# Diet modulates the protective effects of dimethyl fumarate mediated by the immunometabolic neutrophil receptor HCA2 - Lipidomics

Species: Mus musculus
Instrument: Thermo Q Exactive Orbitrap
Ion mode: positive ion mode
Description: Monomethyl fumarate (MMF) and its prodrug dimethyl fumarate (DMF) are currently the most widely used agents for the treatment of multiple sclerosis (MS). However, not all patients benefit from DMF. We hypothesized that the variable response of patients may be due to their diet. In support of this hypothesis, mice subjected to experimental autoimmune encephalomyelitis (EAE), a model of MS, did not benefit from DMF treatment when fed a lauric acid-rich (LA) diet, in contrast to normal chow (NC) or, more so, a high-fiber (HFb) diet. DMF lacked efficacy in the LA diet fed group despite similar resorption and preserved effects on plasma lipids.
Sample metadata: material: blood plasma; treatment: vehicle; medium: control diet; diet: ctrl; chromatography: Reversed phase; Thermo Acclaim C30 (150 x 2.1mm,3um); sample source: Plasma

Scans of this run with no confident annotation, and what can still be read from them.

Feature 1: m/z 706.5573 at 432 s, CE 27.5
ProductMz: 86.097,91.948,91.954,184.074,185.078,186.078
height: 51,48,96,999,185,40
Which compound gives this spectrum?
A weak lead: SM 33:1;O3, C38H77N2O7P, [M+H]+. The selected precursor is its M+1 isotope peak.

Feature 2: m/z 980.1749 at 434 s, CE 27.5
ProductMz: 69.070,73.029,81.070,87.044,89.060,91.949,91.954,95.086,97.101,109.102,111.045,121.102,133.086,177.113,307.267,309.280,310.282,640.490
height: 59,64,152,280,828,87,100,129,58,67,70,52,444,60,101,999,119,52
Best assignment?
Small ions: 121.102 C9H13+, 109.102 C8H13+, 97.101 C7H13+, 95.086 C7H11+, 89.060 C4H9O2+, 87.044 C4H7O2+, 81.070 C6H9+, 73.029 C3H5O2+, 69.070 C5H9+. Commonly read as 89.060 (polyethylene glycol unit), though other structures fit.

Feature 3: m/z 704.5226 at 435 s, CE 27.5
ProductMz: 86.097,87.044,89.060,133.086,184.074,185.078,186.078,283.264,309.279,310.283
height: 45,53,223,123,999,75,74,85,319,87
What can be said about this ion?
Lipid PC 30:1 (C38H74NO8P, [M+H]+); chains and positions are not fixed. This scan alone may not settle the call. The spectrum may be mixed.
Peak assignments: 309.279: C20H37O2+; 283.264: C18H35O2+; 184.074: C5H15NO4P+; 87.044: C4H7O2+; 86.097: C5H12N+

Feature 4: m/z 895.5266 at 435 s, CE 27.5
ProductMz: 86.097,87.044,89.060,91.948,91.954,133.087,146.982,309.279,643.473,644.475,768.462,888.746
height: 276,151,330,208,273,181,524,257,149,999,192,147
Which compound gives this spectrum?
Small ions: 89.060 C4H9O2+, 87.044 C4H7O2+, 86.097 C5H12N+. Commonly read as 89.060 (polyethylene glycol unit), 86.097 (leucine or isoleucine immonium), though other structures fit.

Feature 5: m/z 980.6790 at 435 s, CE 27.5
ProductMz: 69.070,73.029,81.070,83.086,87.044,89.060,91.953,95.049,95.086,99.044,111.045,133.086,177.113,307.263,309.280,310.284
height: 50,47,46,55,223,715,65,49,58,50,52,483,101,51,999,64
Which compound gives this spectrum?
Small ions: 95.086 C7H11+, 89.060 C4H9O2+, 87.044 C4H7O2+, 83.086 C6H11+. Commonly read as 89.060 (polyethylene glycol unit), though other structures fit. The spectrum may be mixed.

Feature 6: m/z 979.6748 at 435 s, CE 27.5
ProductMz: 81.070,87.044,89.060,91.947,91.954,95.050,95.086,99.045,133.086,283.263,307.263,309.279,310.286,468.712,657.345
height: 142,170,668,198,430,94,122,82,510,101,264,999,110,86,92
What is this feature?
Small ions: 95.086 C7H11+, 89.060 C4H9O2+, 87.044 C4H7O2+, 81.070 C6H9+. Commonly read as 89.060 (polyethylene glycol unit), though other structures fit.

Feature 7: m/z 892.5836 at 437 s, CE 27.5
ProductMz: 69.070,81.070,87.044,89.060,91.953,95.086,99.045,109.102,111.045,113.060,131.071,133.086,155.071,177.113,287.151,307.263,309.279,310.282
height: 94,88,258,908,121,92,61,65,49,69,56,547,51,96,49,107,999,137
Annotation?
Small ions: 109.102 C8H13+, 95.086 C7H11+, 89.060 C4H9O2+, 87.044 C4H7O2+, 81.070 C6H9+, 69.070 C5H9+. Commonly read as 89.060 (polyethylene glycol unit), though other structures fit. The spectrum may be mixed.

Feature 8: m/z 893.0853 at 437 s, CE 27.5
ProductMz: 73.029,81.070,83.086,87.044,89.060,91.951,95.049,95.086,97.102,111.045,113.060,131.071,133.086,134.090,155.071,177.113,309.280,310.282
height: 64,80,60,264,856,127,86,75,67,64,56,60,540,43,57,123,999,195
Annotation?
Small ions: 97.102 C7H13+, 95.086 C7H11+, 89.060 C4H9O2+, 87.044 C4H7O2+, 83.086 C6H11+, 81.070 C6H9+, 73.029 C3H5O2+. Commonly read as 89.060 (polyethylene glycol unit), though other structures fit. The spectrum may be mixed.

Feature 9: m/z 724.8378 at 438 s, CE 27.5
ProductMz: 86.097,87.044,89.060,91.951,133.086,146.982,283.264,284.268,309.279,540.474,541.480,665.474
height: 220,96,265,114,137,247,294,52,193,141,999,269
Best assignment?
Small ions: 89.060 C4H9O2+, 87.044 C4H7O2+, 86.097 C5H12N+. Commonly read as 89.060 (polyethylene glycol unit), 86.097 (leucine or isoleucine immonium), though other structures fit. The spectrum may be mixed.

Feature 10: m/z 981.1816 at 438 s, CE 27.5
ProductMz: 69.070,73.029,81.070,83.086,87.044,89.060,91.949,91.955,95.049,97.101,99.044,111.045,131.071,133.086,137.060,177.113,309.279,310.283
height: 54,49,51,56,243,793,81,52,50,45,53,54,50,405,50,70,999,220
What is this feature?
Small ions: 89.060 C4H9O2+, 87.044 C4H7O2+, 83.086 C6H11+, 81.070 C6H9+, 69.070 C5H9+. Commonly read as 89.060 (polyethylene glycol unit), though other structures fit. The spectrum may be mixed.

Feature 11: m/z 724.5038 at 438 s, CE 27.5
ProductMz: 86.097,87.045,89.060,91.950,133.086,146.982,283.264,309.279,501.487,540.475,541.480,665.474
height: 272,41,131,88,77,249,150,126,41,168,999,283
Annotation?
Small ions: 89.060 C4H9O2+, 86.097 C5H12N+. The spectrum may be mixed.

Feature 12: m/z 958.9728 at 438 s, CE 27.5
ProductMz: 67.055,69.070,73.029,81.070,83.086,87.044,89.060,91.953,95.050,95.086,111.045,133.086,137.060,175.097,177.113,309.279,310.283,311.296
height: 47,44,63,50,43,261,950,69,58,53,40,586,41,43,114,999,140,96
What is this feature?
Small ions: 95.086 C7H11+, 89.060 C4H9O2+, 87.044 C4H7O2+, 81.070 C6H9+, 73.029 C3H5O2+. Commonly read as 89.060 (polyethylene glycol unit), though other structures fit. The spectrum may be mixed.

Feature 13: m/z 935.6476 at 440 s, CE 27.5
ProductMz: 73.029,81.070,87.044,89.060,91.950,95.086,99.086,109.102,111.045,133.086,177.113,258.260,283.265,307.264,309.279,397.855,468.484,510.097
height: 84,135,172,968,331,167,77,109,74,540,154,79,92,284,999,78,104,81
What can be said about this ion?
Small ions: 109.102 C8H13+, 95.086 C7H11+, 89.060 C4H9O2+, 87.044 C4H7O2+, 81.070 C6H9+, 73.029 C3H5O2+. Commonly read as 89.060 (polyethylene glycol unit), though other structures fit.

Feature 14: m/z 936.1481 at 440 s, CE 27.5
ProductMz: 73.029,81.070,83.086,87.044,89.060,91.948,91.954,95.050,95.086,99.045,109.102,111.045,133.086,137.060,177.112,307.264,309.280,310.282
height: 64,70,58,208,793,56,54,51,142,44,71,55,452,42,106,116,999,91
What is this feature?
Small ions: 109.102 C8H13+, 95.086 C7H11+, 89.060 C4H9O2+, 87.044 C4H7O2+, 83.086 C6H11+, 81.070 C6H9+, 73.029 C3H5O2+. Commonly read as 89.060 (polyethylene glycol unit), though other structures fit. The spectrum may be mixed.

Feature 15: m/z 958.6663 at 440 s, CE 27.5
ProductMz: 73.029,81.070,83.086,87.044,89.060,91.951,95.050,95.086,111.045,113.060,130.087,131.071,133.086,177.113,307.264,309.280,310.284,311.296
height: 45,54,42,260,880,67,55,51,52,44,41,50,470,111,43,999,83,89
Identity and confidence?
Small ions: 95.086 C7H11+, 89.060 C4H9O2+, 87.044 C4H7O2+, 81.070 C6H9+. Commonly read as 89.060 (polyethylene glycol unit), though other structures fit. The spectrum may be mixed.
